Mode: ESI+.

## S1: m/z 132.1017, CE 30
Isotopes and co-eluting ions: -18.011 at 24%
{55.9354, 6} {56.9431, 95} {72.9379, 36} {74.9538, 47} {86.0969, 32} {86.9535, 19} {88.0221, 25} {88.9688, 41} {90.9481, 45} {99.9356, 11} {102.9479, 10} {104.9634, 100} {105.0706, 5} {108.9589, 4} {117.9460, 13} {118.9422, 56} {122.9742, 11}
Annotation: The ion is C6H14NO2+. Much of the strong signal is not assigned to this ion. RT = 1138 s

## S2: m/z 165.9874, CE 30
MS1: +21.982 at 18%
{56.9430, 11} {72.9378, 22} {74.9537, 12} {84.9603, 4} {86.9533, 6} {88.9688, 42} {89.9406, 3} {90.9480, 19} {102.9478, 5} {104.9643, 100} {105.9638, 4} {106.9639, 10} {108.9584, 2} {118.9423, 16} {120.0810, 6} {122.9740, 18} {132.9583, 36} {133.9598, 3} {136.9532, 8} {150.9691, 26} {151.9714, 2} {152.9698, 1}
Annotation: Reads as inorganic or metal-containing ion. Confidence 0.80. RT = 1139 s

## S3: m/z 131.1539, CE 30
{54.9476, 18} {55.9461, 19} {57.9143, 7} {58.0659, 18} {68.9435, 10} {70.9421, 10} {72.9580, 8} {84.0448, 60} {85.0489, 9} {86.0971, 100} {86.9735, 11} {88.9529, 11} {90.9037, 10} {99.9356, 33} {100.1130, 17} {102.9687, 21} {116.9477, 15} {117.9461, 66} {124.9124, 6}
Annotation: Ion C7H19N2+, likely [M+H]+ of C7H18N2; structure open. Much of the strong signal is not assigned to this ion. RT = 1140 s

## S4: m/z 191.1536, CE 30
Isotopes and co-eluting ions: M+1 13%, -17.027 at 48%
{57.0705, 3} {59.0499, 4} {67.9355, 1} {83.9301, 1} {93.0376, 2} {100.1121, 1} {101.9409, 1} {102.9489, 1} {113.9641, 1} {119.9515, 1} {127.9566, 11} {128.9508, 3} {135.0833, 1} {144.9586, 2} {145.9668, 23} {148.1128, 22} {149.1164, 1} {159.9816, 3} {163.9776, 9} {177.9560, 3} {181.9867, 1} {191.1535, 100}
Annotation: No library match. No formula scored well. Low-mass fragments fit 148.1128 C10H14N+, 57.0705 C4H9+. RT = 1140 s

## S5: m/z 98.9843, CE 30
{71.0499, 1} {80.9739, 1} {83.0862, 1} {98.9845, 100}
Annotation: The ion is C2H4KO2+. Possibly formed in the source. RT = 1140 s

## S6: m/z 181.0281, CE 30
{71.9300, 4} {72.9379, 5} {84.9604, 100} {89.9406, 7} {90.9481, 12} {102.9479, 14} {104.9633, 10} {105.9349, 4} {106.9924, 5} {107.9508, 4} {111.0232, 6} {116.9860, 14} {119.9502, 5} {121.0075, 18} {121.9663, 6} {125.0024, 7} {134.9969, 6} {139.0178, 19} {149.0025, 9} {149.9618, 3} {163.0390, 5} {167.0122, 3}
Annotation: Reads as inorganic or metal-containing ion. Confidence 0.80. RT = 1141 s

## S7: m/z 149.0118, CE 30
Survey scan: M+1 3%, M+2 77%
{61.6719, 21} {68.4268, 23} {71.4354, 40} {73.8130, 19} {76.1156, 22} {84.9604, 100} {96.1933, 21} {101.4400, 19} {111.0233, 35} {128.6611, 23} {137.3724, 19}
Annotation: Reads as inorganic or metal-containing ion. This scan alone may not settle the call. Confidence 0.78. RT = 1141 s

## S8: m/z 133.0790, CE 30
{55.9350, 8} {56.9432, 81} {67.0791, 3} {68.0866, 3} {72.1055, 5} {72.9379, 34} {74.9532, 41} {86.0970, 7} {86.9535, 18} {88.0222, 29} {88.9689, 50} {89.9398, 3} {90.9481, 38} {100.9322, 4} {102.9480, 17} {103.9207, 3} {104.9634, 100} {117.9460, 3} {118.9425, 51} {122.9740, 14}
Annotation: Reads as inorganic or metal-containing ion. Confidence 0.80. The spectrum may be mixed. RT = 1142 s

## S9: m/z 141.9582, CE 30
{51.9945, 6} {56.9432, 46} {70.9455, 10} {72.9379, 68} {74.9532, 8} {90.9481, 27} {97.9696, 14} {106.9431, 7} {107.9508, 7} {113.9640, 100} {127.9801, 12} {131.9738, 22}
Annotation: Reads as inorganic or metal-containing ion. Confidence 0.80. RT = 1142 s

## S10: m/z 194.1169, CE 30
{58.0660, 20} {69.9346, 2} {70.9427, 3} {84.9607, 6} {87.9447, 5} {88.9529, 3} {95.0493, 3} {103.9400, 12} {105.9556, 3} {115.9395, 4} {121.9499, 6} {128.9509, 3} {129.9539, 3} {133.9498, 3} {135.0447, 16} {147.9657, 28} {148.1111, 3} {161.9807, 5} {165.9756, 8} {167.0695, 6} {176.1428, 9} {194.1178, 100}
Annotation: Ion C11H16NO2+, likely [M+H]+ of C11H15NO2; structure open. RT = 1142 s

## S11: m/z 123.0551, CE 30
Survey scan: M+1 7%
{61.9170, 1} {80.0503, 9} [C5H6N+] {81.0707, 1} {90.9037, 5} {96.0450, 2} [C5H6NO+] {104.9165, 1} {106.0291, 1} [C6H4NO+] {113.0192, 1} {123.0557, 100} [precursor]
Annotation: [M+H]+ of C6H6N2O; a weak lead is Nicotinamide, NC(=O)c1cccnc1 or something close to it. Likely class: Pyridines and derivatives. This scan alone may not settle the call. Confidence 0.51. RT = 1143 s.
Chance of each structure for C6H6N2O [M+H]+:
- Nicotinamide, NC(=O)c1cccnc1: 0.43
- Isonicotinamide, NC(=O)c1ccncc1: 0.21
- something else: 0.36

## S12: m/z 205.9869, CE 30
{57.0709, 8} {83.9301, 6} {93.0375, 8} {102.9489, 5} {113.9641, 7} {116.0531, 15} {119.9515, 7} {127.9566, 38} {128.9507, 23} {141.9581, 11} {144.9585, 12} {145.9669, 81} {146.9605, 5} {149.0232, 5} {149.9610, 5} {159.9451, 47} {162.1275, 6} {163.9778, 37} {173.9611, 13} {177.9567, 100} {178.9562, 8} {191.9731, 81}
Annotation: Reads as inorganic or metal-containing ion. Confidence 0.80. RT = 1143 s

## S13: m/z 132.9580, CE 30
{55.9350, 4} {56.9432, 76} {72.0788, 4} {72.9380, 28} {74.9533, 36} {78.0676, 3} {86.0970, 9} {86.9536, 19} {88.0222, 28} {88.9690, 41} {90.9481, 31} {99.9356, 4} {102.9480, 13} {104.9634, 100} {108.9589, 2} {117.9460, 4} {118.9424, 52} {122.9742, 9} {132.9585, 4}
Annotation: Reads as inorganic or metal-containing ion. Confidence 0.80. RT = 1146 s

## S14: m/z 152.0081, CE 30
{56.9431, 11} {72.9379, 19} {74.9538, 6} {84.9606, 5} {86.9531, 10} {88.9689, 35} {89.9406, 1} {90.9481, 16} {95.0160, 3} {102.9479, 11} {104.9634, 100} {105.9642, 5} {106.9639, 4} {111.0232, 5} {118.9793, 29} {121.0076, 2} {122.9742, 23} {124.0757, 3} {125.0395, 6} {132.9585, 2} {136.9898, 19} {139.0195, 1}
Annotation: Reads as inorganic or metal-containing ion. Confidence 0.80. RT = 1146 s

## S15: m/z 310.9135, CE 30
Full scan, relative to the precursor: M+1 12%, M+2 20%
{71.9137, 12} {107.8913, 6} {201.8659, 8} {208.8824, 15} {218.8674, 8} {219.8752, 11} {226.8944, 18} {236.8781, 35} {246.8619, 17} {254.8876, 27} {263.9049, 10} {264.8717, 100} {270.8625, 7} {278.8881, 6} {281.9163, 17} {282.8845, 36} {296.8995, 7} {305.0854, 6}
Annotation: Reads as inorganic or metal-containing ion. Confidence 0.80. RT = 1146 s

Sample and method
Organism: Homo sapiens
Instrument: Agilent 6545 QTOF
Extract: 80% methanol
Material: breast cancer cells
Genotype: control (empty vector)
Strain: MDA-MB-231
This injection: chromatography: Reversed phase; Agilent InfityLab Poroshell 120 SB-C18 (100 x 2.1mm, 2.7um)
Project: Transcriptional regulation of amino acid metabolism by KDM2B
